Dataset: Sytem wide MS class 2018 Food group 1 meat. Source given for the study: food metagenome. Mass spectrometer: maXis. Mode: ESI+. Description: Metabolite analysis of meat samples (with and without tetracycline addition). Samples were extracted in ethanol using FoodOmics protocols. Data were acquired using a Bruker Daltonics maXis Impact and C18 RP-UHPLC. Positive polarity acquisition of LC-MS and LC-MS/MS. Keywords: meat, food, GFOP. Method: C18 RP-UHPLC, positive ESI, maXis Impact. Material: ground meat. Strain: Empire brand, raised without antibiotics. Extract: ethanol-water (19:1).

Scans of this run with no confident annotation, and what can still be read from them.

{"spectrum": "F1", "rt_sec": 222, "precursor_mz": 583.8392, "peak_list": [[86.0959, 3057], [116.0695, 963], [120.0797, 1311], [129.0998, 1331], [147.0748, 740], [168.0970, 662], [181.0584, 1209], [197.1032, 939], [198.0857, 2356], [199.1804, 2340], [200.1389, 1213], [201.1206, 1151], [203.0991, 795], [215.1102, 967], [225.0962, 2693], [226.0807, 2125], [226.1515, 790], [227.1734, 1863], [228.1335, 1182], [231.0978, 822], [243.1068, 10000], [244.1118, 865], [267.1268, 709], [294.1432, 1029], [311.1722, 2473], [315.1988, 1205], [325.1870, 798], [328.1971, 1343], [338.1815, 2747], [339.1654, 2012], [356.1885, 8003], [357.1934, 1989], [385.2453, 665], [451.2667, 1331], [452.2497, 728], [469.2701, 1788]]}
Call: By mass alone: 116.0695 C5H10NO2+, 86.0959 C5H12N+.

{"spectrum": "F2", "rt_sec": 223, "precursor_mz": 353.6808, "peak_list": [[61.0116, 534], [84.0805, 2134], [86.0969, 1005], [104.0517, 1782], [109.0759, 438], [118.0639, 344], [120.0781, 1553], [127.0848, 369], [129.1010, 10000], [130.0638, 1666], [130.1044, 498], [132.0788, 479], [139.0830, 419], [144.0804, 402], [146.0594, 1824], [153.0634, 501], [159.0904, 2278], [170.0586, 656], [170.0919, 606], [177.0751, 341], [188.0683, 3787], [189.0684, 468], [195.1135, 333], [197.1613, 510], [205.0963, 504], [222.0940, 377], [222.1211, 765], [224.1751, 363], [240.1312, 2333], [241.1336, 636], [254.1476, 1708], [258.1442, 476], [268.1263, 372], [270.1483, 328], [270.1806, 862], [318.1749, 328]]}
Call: By mass alone: 86.0969 C5H12N+, 84.0805 C5H10N+.

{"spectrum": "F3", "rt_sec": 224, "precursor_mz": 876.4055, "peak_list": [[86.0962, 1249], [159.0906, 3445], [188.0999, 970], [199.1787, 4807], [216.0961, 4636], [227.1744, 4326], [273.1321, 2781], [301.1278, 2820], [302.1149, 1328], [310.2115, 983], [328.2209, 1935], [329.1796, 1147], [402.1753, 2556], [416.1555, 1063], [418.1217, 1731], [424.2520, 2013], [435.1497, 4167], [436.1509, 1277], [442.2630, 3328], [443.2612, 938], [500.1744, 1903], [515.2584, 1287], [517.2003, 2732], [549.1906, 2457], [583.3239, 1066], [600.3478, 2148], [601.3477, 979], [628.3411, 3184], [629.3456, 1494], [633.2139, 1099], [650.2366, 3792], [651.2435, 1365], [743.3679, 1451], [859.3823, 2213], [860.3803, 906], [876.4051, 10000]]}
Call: By mass alone: 159.0906 C10H11N2+, 86.0962 C5H12N+.

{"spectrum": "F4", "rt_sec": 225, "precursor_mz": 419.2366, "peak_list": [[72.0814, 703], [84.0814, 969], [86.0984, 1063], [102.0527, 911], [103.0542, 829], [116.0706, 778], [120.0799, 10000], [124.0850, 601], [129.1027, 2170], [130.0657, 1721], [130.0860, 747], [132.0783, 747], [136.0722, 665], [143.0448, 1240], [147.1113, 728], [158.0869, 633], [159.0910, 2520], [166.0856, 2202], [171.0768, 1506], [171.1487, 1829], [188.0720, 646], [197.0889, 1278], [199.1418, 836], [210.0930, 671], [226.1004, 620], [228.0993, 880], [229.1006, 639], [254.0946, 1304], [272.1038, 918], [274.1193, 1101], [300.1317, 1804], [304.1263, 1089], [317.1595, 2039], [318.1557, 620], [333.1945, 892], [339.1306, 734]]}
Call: By mass alone: 159.0910 C10H11N2+, 143.0448 C5H7N2O3+, 130.0657 C9H8N+, 129.1027 C6H13N2O+, 120.0799 C8H10N+, 116.0706 C5H10NO2+, 103.0542 C8H7+, 84.0814 C5H10N+, 72.0814 C4H10N+.

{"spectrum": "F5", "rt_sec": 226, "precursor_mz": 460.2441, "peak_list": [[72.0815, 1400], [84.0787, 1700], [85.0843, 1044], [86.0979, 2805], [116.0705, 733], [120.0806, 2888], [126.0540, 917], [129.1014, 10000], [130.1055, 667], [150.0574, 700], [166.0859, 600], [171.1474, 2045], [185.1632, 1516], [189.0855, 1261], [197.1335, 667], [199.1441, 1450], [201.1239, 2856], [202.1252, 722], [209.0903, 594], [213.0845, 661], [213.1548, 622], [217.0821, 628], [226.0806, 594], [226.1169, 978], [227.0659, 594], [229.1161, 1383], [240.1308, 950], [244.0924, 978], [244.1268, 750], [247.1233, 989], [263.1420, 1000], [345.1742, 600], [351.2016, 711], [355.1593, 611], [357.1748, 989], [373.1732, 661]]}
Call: By mass alone: 120.0806 C8H10N+, 116.0705 C5H10NO2+, 72.0815 C4H10N+.

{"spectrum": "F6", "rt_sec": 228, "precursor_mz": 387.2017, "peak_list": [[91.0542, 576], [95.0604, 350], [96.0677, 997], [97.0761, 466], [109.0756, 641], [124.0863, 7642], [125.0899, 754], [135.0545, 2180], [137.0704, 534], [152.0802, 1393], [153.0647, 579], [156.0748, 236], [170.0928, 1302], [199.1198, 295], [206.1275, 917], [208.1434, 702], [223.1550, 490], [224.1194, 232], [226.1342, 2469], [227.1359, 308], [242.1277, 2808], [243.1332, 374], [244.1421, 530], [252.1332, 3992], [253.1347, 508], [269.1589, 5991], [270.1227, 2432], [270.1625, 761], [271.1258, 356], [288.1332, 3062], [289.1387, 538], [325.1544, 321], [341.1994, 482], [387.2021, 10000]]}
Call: By mass alone: 124.0863 C6H10N3+, 109.0756 C6H9N2+, 97.0761 C5H9N2+, 91.0542 C7H7+. Tentative formulas, best first: C20H27N4O4+ (score 0.31, explains 89%).

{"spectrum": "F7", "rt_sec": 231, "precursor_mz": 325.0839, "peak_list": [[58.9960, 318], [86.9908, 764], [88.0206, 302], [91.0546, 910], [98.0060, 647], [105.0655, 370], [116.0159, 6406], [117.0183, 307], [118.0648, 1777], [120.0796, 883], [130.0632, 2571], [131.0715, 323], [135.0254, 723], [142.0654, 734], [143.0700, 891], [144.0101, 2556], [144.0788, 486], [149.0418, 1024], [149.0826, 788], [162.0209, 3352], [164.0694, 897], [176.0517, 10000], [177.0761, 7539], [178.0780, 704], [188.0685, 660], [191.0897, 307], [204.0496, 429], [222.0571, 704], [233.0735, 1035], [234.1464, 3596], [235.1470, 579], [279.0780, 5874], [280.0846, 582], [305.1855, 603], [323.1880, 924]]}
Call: Mass differences fit CH2O2 to 279.0780. By mass alone: 142.0654 C10H8N+, 118.0648 C8H8N+, 91.0546 C7H7+. Tentative formulas, best first: C14H17N2O5S+ (score 0.22, explains 85%).

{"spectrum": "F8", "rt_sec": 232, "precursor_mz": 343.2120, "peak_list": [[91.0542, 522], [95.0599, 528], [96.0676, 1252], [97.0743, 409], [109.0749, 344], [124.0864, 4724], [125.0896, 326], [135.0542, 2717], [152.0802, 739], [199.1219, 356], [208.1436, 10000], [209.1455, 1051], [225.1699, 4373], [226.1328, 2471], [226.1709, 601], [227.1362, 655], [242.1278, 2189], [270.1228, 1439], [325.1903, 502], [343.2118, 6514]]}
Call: By mass alone: 124.0864 C6H10N3+, 95.0599 C5H7N2+, 91.0542 C7H7+. Tentative formulas, best first: C19H27N4O2+ (score 0.09, explains 78%).

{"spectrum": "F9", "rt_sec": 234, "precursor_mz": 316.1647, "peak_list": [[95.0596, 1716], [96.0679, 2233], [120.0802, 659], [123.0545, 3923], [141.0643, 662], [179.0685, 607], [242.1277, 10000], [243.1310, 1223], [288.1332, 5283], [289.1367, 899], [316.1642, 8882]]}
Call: Mass differences fit C2H4 to 288.1332. By mass alone: 120.0802 C8H10N+, 95.0596 C5H7N2+. Tentative formulas, best first: C17H22N3O3+ (score 0.31, explains 76%).

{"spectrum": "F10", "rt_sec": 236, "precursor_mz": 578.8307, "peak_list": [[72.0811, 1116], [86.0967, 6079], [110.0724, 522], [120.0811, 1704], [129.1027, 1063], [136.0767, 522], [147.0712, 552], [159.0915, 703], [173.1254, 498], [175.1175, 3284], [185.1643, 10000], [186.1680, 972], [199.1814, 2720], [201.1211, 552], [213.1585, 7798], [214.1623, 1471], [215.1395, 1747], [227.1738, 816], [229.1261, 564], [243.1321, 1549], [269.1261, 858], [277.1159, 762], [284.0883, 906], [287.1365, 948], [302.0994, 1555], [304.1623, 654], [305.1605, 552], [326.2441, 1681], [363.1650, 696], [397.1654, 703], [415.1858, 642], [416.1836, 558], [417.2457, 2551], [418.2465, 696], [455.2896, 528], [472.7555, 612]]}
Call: By mass alone: 159.0915 C10H11N2+, 129.1027 C6H13N2O+, 120.0811 C8H10N+, 86.0967 C5H12N+, 72.0811 C4H10N+.

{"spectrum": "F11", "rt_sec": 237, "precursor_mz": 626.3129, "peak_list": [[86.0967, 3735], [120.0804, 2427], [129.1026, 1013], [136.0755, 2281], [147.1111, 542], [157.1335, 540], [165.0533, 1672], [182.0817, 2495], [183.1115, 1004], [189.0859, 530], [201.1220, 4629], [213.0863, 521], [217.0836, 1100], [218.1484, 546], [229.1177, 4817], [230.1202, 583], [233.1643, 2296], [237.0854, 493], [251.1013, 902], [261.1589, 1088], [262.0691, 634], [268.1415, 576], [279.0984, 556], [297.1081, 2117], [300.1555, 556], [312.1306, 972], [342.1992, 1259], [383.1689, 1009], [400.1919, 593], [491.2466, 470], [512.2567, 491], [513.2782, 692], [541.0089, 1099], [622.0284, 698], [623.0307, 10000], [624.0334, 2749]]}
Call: By mass alone: 157.1335 C8H17N2O+, 129.1026 C6H13N2O+, 120.0804 C8H10N+, 86.0967 C5H12N+.

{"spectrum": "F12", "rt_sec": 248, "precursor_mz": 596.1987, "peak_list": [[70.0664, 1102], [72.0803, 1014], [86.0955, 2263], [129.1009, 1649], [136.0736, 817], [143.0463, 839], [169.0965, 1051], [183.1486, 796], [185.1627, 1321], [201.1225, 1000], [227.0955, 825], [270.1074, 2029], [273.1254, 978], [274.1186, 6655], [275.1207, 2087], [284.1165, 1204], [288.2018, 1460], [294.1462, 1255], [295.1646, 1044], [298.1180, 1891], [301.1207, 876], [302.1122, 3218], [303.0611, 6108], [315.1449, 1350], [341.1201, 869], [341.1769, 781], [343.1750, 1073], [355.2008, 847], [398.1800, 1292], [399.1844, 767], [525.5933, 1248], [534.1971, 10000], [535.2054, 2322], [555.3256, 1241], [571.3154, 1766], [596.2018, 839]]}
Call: By mass alone: 86.0955 C5H12N+, 72.0803 C4H10N+.

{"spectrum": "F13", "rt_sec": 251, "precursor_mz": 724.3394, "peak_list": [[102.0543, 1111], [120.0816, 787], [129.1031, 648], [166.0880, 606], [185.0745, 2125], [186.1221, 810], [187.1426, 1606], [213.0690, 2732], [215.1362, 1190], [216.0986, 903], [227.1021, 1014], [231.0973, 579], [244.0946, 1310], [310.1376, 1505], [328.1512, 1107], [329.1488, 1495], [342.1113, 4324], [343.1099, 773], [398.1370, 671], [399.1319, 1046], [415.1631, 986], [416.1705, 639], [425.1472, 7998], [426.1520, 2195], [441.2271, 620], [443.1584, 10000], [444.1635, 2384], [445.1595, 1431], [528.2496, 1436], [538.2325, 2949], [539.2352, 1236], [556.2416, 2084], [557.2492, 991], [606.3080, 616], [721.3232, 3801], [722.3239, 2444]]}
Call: By mass alone: 129.1031 C6H13N2O+, 102.0543 C4H8NO2+.

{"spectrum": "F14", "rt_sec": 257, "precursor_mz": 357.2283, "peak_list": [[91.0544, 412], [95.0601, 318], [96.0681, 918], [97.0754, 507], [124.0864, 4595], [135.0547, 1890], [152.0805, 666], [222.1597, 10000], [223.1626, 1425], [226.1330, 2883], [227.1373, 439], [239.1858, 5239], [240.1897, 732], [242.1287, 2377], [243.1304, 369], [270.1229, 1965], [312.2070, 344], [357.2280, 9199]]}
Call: By mass alone: 124.0864 C6H10N3+, 97.0754 C5H9N2+. Tentative formulas, best first: C20H29N4O2+ (score 0.25, explains 77%).

{"spectrum": "F15", "rt_sec": 261, "precursor_mz": 391.2129, "peak_list": [[96.0681, 782], [97.0762, 409, "C5H9N2+"], [105.0695, 367, "C8H9+"], [124.0866, 4690, "C6H10N3+"], [125.0898, 466], [135.0549, 1510, "C7H7N2O+"], [152.0810, 634, "C7H10N3O+"], [199.1225, 454, "C13H15N2+ (loss of C10H12N2O2)"], [224.1180, 274], [226.1336, 3040, "C14H16N3+ (loss of C9H11NO2)"], [227.1375, 373], [242.1286, 2264, "C14H16N3O+ (loss of C9H11NO)"], [243.1299, 423], [256.1435, 9087, "C15H18N3O+ (loss of C8H9NO)"], [257.1457, 1356], [270.1234, 1797, "C15H16N3O2+ (loss of C8H11N)"], [271.1287, 292], [273.1708, 5132, "C15H21N4O+ (loss of C8H6O)"], [274.1731, 685], [391.2129, 10000, "C23H27N4O2+ precursor"]]}
Call: Tentative composition C23H27N4O2+.
